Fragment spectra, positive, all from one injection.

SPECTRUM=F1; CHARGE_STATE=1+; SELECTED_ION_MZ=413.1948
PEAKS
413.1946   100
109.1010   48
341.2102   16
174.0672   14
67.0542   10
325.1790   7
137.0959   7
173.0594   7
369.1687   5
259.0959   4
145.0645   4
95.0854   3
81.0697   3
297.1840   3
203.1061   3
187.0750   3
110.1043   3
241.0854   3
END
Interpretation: C24H29O6+; most likely C24H28O6 as [M+H]+. No structure assigned. Confidence 0.88. RT 329 s.
Peak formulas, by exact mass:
- 67.0542: C5H7+
- 81.0697: C6H9+
- 95.0854: C7H11+
- 109.1010: C8H13+
- 137.0959: C9H13O+
- 145.0645: C10H9O+
- 173.0594: C11H9O2+
- 174.0672: C11H10O2+•
- 187.0750: C12H11O2+
- 203.1061: C13H15O2+
- 241.0854: C15H13O3+ (loss of C9H16O3)
- 259.0959: C15H15O4+ (loss of C9H14O2)
- 297.1840: C20H25O2+ (loss of C4H4O4)
- 325.1790: C21H25O3+ (loss of C3H4O3)
- 341.2102: C22H29O3+ (loss of C2O3)
- 369.1687: C22H25O5+ (loss of C2H4O)
- 413.1946: C24H29O6+ precursor

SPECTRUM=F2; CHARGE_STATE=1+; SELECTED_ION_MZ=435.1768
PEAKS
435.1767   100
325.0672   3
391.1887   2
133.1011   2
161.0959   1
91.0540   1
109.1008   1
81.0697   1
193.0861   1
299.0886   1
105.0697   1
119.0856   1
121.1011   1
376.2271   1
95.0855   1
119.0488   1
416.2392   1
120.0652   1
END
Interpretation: Ranked ion formulas (unconfirmed): C24H28NaO6+ (score 0.24, explains 80%). By mass alone: 133.1011 C10H13+, 121.1011 C9H13+, 120.0652 C4H10NO3+, 119.0856 C9H11+, 109.1008 C8H13+, 105.0697 C8H9+, 95.0855 C7H11+, 91.0540 C7H7+, 81.0697 C6H9+. Often a marker: 91.0540 (benzyl or tropylium); isomers are possible. RT 330 s.

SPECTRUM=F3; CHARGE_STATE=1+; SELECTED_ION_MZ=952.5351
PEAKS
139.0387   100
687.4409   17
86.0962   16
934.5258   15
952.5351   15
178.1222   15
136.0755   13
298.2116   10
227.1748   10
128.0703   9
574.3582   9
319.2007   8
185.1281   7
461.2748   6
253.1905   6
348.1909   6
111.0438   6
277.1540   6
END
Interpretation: Mass differences fit H2O to 934.5258. By mass alone: 139.0387 C7H7O3+, 136.0755 C8H10NO+, 128.0703 C6H10NO2+, 111.0438 C6H7O2+, 86.0962 C5H12N+. Often a marker: 86.0962 (leucine or isoleucine immonium); isomers are possible. RT 330 s.

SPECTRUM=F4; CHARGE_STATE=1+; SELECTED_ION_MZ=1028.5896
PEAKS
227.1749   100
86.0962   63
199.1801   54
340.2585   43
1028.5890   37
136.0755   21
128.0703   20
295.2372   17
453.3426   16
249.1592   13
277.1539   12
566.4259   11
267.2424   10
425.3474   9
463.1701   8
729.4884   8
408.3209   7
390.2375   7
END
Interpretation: By mass alone: 136.0755 C8H10NO+, 128.0703 C6H10NO2+, 86.0962 C5H12N+. Often a marker: 136.0755 (tyrosine immonium), 86.0962 (leucine or isoleucine immonium); isomers are possible. RT 330 s.

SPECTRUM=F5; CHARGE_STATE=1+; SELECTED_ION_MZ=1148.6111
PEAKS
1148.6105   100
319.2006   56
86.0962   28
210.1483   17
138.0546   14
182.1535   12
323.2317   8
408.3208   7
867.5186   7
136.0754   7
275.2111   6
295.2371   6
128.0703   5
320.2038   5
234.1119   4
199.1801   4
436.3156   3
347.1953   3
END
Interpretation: By mass alone: 138.0546 C7H8NO2+, 136.0754 C8H10NO+, 128.0703 C6H10NO2+, 86.0962 C5H12N+. Often a marker: 86.0962 (leucine or isoleucine immonium); isomers are possible. RT 330 s.

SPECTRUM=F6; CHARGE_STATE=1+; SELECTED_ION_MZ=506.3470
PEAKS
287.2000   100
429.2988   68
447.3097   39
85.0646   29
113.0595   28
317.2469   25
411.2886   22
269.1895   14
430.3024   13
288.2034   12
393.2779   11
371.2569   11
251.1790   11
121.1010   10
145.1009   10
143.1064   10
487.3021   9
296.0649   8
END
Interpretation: C29H48NO6+; most likely C29H44O6 as [M+NH4]+. No structure assigned. Confidence 0.81. RT 328 s.
Chance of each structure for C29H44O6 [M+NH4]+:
- CC(=O)OC1CC(C)COC12OC1CC3C4CC(=O)C5CC(O)CCC5(C)C4CCC3(C)C1C2C, p=0.16
- not listed, p=0.84
Peak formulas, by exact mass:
- 85.0646: C5H9O+
- 113.0595: C6H9O2+
- 121.1010: C9H13+
- 143.1064: C8H15O2+
- 145.1009: C11H13+
- 251.1790: C19H23+
- 269.1895: C19H25O+
- 287.2000: C19H27O2+
- 317.2469: C21H33O2+ (loss of C8H15NO4)
- 371.2569: C24H35O3+ (loss of C5H13NO3)
- 393.2779: C27H37O2+ (loss of C2H11NO4)
- 411.2886: C27H39O3+ (loss of C2H9NO3)
- 429.2988: C27H41O4+ (loss of C2H7NO2)
- 447.3097: C27H43O5+ (loss of C2H5NO)

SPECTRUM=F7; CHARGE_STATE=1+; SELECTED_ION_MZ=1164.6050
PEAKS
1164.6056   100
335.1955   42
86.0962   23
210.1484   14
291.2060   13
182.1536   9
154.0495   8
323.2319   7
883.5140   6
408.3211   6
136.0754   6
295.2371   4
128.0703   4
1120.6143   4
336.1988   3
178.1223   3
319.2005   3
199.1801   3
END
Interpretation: Mass differences fit CO2 to 1120.6143. By mass alone: 154.0495 C7H8NO3+, 136.0754 C8H10NO+, 128.0703 C6H10NO2+, 86.0962 C5H12N+. Often a marker: 86.0962 (leucine or isoleucine immonium); isomers are possible. RT 329 s.

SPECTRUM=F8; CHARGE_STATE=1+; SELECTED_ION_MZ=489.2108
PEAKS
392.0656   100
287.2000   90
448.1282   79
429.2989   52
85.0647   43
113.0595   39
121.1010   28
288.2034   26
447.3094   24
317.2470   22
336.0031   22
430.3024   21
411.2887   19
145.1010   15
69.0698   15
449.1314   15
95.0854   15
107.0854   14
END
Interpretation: Best ion formula, uncertain: C26H33O9+. This ion alone may not settle the call. RT 329 s.

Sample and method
Sample origin: Alternaria
Mass spectrometer: Q Exactive
This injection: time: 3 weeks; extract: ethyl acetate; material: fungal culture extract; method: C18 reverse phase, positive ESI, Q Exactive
Title: Chemical and Genetic Fungal Diversity
